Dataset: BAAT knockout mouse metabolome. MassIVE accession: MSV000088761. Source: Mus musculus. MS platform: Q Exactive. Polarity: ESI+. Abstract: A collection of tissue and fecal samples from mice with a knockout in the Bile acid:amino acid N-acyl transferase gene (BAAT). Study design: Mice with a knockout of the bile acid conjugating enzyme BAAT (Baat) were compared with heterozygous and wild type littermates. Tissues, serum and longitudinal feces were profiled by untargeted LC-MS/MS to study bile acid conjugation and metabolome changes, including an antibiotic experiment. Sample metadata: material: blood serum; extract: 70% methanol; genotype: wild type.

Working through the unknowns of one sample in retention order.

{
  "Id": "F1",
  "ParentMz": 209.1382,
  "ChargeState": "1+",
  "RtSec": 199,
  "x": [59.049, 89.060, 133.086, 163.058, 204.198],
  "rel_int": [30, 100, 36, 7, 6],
  "ann": ["C3H7O+ (loss of C6H14O4)", "C4H9O2+ (loss of C5H12O3)", "C6H13O3+ (loss of C3H8O2)", "", ""]
}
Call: [M+H]+ of C9H20O5; best candidate, uncertain: COCCOCCOCCOCCO. Class: Organooxygen compounds. (p = 0.51).
Candidates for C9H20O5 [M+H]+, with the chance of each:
COCCOCCOCCOCCO: 0.51
1,3-bis(2-methoxyethoxy)propan-2-ol, COCCOCC(O)COCCOC: 0.06
1-(2-methoxyethoxy)-3-(2-methoxyethylperoxy)propane, COCCOCCCOOCCOC: 0.05
none of these: 0.38

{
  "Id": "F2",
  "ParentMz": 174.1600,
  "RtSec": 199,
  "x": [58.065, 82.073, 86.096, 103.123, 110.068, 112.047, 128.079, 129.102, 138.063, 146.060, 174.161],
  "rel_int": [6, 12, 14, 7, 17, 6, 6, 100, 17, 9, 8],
  "ann": ["C3H8N+ (loss of C5H12N2O)", "", "C5H12N+ (loss of C3H8N2O)", "C5H15N2+ (loss of C3H5NO)", "", "", "", "C6H13N2O+ (loss of C2H7N)", "", "", "C8H20N3O+ precursor"]
}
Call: Best ion formula, uncertain: C8H20N3O+. (p = 0.74)

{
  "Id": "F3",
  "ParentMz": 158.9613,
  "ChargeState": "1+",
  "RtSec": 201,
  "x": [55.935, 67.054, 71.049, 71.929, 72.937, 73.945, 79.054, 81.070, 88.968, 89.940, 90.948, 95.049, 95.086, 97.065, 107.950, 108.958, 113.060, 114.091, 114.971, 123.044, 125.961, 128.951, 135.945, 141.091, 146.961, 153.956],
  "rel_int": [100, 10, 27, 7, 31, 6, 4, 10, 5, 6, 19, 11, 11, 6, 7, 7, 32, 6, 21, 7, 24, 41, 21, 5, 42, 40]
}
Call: Reads as inorganic or metal-containing ion. (p = 0.80)

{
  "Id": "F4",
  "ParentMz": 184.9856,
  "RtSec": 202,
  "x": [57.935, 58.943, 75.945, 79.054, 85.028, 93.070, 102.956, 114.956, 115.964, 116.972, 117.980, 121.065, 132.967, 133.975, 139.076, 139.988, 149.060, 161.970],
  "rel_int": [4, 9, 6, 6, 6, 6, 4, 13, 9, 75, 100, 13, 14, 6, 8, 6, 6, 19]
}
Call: Reads as inorganic or metal-containing ion. (p = 0.80)

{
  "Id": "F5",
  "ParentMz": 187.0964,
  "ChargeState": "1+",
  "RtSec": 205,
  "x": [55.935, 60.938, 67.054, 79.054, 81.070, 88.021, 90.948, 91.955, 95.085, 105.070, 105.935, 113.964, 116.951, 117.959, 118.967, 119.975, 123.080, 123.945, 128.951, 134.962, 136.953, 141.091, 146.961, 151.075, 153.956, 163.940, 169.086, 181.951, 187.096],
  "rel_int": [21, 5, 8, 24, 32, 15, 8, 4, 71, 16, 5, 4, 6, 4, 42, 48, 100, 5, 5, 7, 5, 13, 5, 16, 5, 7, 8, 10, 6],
  "ann": ["", "", "C5H7+ (loss of C4H8O4)", "C6H7+ (loss of C3H8O4)", "C6H9+ (loss of C3H6O4)", "", "", "", "C7H11+ (loss of C2H4O4)", "C8H9+ (loss of CH6O4)", "", "", "", "", "", "", "C8H11O+ (loss of CH2O2 + H2O)", "", "", "", "", "C8H13O2+ (loss of CH2O2)", "", "C9H11O2+ (loss of 2 H2O)", "", "", "C9H13O3+ (loss of H2O)", "", "C9H15O4+ precursor"]
}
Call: Likely formula C9H14O4 ([M+H]+, ion C9H15O4+). (p = 0.79)

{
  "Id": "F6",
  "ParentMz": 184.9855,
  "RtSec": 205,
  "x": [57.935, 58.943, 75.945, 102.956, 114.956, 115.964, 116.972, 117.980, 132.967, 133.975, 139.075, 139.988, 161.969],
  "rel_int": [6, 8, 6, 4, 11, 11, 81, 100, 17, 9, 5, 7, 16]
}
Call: Reads as inorganic or metal-containing ion. (p = 0.80)

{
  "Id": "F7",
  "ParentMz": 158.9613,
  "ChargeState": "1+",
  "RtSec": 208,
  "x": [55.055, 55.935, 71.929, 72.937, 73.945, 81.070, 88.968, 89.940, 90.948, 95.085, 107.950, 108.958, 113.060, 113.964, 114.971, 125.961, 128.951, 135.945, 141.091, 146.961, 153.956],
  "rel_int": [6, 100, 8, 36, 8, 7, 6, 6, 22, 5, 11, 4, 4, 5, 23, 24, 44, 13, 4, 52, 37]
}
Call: Reads as inorganic or metal-containing ion. (p = 0.80)

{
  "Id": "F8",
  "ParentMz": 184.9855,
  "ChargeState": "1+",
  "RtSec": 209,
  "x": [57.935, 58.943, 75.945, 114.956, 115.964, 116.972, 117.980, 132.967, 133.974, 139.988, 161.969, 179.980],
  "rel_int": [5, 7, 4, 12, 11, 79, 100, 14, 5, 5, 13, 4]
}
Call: Reads as inorganic or metal-containing ion. (p = 0.80)
